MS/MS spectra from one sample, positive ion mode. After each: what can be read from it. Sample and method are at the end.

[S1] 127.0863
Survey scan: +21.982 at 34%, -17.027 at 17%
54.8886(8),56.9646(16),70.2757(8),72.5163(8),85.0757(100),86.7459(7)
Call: Neutral losses: C2H2O to 85.0757. Ion C6H11N2O+, likely [M+H]+ of C6H10N2O; structure open. Retention 703 s. CE 35.

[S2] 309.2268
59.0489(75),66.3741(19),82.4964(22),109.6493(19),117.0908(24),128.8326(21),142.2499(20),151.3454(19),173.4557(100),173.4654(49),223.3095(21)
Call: Ion formula probably C15H33O6+. Much of the strong signal is not assigned to this ion. Retention 702 s. CE 35.

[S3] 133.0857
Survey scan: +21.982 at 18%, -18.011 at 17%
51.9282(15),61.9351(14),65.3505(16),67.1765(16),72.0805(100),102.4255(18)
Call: Ion formula probably C6H13O3+. Much of the strong signal is not assigned to this ion. Retention 705 s. CE 35.

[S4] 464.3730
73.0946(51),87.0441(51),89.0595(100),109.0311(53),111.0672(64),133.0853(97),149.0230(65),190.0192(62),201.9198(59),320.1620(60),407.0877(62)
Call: Ion formula C28H50NO4+; adduct and structure open. A better scan would help confirm this. The spectrum may be mixed. Retention 705 s. CE 35.

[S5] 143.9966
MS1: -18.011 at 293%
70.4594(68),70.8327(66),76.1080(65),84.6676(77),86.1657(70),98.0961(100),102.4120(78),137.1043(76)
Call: Likely inorganic or metal-containing ion. A better scan would help confirm this. Retention 697 s. CE 35.

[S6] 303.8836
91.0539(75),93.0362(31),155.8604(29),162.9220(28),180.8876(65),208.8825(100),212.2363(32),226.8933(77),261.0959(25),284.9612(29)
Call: Likely inorganic or metal-containing ion. The spectrum may be mixed. Retention 703 s. CE 35.

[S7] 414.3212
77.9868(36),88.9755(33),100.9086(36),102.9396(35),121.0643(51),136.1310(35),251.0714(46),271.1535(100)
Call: Ion formula C23H44NO5+; adduct and structure open. A better scan would help confirm this. Much of the strong signal is not assigned to this ion. Retention 698 s. CE 35.

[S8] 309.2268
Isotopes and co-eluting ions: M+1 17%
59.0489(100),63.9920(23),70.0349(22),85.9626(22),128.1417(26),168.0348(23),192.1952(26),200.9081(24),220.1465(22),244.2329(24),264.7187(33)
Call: Ion formula probably C15H33O6+. A better scan would help confirm this. Much of the strong signal is not assigned to this ion. Retention 707 s. CE 35.

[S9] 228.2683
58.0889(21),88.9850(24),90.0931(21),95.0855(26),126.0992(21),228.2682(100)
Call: Ion formula C15H34N+; adduct and structure open. A better scan would help confirm this. Retention 705 s. CE 35.

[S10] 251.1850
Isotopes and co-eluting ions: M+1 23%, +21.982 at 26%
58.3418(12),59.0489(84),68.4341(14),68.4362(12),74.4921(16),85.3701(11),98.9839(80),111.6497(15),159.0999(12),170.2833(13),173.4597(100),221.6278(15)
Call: Ion formula C12H27O5+; adduct and structure open. A better scan would help confirm this. Much of the strong signal is not assigned to this ion. Retention 704 s. CE 35.

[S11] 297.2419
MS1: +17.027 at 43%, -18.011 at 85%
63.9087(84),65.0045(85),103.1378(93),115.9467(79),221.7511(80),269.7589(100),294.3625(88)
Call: Ion formula C18H33O3+; adduct and structure open. A better scan would help confirm this. Much of the strong signal is not assigned to this ion. Retention 699 s. CE 35.

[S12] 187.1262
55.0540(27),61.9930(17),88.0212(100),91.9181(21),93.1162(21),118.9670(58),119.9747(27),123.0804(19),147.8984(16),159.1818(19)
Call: Ion formula C9H19N2S+; adduct and structure open. A better scan would help confirm this. Much of the strong signal is not assigned to this ion. Retention 698 s. CE 35.

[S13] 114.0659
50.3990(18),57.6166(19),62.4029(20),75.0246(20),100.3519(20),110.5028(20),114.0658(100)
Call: Ion formula C4H8N3O+; adduct and structure open. A better scan would help confirm this. Retention 703 s. CE 35.

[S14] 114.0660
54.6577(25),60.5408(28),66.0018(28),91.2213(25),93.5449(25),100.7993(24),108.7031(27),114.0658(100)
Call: Ion formula probably C4H8N3O+. A better scan would help confirm this. Retention 706 s. CE 35.

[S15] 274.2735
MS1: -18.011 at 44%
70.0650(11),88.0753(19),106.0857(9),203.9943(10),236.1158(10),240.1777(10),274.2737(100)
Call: Ion formula C16H36NO2+; adduct and structure open. Retention 701 s. CE 35.
Structure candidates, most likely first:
- 30% Palmitic acid, CCCCCCCCCCCCCCCC(=O)O as [M+NH4]+
- 25% Lauryldiethanolamine, CCCCCCCCCCCCN(CCO)CCO as [M+H]+
- 45% something else

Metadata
MS platform: Obitrap ID-X Tribrid
Run type: blank
Method: HILIC, positive ESI, metabolomics
Project: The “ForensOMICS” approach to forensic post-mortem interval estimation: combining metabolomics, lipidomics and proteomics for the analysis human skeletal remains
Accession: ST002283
